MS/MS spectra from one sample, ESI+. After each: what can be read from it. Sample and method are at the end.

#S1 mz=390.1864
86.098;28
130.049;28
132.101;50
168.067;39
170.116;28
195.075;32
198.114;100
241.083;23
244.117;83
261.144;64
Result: Ion formula probably C16H28N3O8+. A better scan would help confirm this. RT 75 s.

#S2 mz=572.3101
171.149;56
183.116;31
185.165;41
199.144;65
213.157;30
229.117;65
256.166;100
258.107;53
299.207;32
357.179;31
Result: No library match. Formula: undetermined. RT 153 s.

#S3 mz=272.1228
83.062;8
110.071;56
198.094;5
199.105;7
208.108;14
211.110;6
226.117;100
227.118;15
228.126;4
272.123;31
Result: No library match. Formula: undetermined. Precursor loses CH2O2 to 226.117, CH2O2 + H2O to 208.108, C6H10O5 to 110.071. Fragments with one fitting formula: 110.071 C5H8N3+. RT 15 s.

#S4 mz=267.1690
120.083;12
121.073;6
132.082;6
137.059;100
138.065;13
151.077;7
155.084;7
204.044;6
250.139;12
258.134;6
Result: Ion formula C14H23N2O3+; adduct and structure open. A better scan would help confirm this. RT 55 s.

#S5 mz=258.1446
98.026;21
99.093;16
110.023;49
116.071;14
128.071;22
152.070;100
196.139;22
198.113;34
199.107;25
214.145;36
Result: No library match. Formula: undetermined. Fragments with one fitting formula: 128.071 C6H10NO2+, 116.071 C5H10NO2+, 110.023 C5H4NO2+. RT 32 s.

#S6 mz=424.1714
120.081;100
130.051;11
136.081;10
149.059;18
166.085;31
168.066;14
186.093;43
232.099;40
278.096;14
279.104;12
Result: C19H26N3O8+; most likely C19H25N3O8 as [M+H]+. No structure assigned. RT 117 s.
Structure candidates for C19H25N3O8 [M+H]+, most likely first: 0.05 NC(CCC(=O)NC(Cc1ccccc1)C(=O)NC(CCC(=O)O)C(=O)O)C(=O)O (in silico); 0.05 Glu-Phe-Glu, NC(CCC(=O)O)C(=O)NC(Cc1ccccc1)C(=O)NC(CCC(=O)O)C(=O)O; 0.04 Phe-Glu-Glu, NC(Cc1ccccc1)C(=O)NC(CCC(=O)O)C(=O)NC(CCC(=O)O)C(=O)O; 0.04 NC(CCC(=O)NC(CCC(=O)O)C(=O)NC(Cc1ccccc1)C(=O)O)C(=O)O (in silico); 0.03 NC(CCC(=O)NC(Cc1ccccc1)C(=O)O)C(=O)NC(CCC(=O)O)C(=O)O (in silico); 0.79 not listed
Assigned peaks: 120.081 C8H10N+; 130.051 C5H8NO3+; 168.066 C8H10NO3+; 232.099 C16H12N2+•

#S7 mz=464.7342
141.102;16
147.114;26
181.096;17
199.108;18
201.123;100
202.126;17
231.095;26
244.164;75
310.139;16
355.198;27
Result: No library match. Formula: undetermined. Fragments with one fitting formula: 141.102 C7H13N2O+. RT 149 s.

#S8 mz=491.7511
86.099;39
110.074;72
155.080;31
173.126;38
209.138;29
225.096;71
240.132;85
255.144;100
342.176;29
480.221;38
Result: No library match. Formula: undetermined. RT 148 s.

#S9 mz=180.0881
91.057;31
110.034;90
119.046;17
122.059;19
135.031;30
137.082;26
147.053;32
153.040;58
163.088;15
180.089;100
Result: Ion formula probably C7H10N5O+. A better scan would help confirm this. RT 26 s.

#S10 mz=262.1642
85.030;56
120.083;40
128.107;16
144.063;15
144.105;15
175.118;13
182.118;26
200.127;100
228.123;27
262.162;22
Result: Ion formula C12H24NO5+; adduct and structure open. A better scan would help confirm this. RT 25 s.

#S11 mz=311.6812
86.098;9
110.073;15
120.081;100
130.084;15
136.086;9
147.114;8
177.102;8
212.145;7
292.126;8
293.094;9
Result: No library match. Formula: undetermined. RT 153 s.

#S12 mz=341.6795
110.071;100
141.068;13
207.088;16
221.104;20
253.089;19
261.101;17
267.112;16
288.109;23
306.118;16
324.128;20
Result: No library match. Formula: undetermined. Fragments with one fitting formula: 110.071 C5H8N3+. RT 134 s.

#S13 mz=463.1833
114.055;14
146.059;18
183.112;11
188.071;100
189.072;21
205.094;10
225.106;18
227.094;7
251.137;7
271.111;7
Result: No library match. Formula: undetermined. Fragments with one fitting formula: 114.055 C5H8NO2+. RT 155 s.

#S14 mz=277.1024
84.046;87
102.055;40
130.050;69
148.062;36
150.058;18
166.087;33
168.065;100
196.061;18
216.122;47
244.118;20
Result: [M+H]+ of C10H16N2O7; a weak lead is .gamma.-Glutamyl-L-glutamic Acid, NC(CCC(=O)NC(CCC(=O)O)C(=O)O)C(=O)O or something close to it. A better scan would help confirm this. RT 19 s.
Structure candidates for C10H16N2O7 [M+H]+, most likely first: 0.08 .gamma.-Glutamyl-L-glutamic Acid, NC(CCC(=O)NC(CCC(=O)O)C(=O)O)C(=O)O; 0.04 Glu-glu, NC(CCC(=O)O)C(=O)NC(CCC(=O)O)C(=O)O; 0.88 not listed
Assigned peaks: 102.055 C4H8NO2+ (loss of C6H9NO5); 130.050 C5H8NO3+ (loss of C5H9NO4); 166.087 C9H12NO2+ (loss of CH5NO5); 168.065 C8H10NO3+ (loss of C2H7NO4); 196.061 C9H10NO4+ (loss of CH7NO3)

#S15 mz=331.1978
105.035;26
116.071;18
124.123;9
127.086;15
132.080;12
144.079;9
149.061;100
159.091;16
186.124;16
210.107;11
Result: Ion formula probably C14H27N4O5+. This spectrum alone may not be enough to confirm it. RT 46 s.

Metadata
Organism: Mus musculus
MS platform: impact
Sample metadata: extract: methanol-water (1:1); method: C18 RP-UHPLC, Bruker Maxis Impact, positive ESI; health: healthy; material: caecum tissue
Data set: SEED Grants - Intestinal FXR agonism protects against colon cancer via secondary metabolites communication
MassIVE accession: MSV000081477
